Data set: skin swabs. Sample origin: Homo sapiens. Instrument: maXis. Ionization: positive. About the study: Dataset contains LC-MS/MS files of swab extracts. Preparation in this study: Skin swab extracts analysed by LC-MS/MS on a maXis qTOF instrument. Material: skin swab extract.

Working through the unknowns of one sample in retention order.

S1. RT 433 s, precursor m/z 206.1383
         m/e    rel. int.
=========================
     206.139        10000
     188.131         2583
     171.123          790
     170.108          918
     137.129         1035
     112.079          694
Tentative composition C9H20NO4+.

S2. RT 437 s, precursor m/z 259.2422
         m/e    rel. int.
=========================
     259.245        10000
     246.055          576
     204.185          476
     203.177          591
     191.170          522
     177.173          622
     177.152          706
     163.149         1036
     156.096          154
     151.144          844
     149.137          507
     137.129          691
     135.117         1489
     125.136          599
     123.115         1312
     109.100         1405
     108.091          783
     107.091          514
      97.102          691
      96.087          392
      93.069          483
Tentative composition C19H31+. (p = 0.81).
Peak assignments: 259.245: C19H31+ (precursor); 203.177: C15H23+ (C4H8 lost); 163.149: C12H19+ (C7H12 lost); 135.117: C10H15+; 123.115: C9H15+; 109.100: C8H13+; 97.102: C7H13+; 93.069: C7H9+

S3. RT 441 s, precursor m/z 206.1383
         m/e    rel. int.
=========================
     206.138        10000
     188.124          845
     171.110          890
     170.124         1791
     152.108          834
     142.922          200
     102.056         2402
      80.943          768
Composition C9H20NO4+; not identified further. This scan alone may not settle the call.
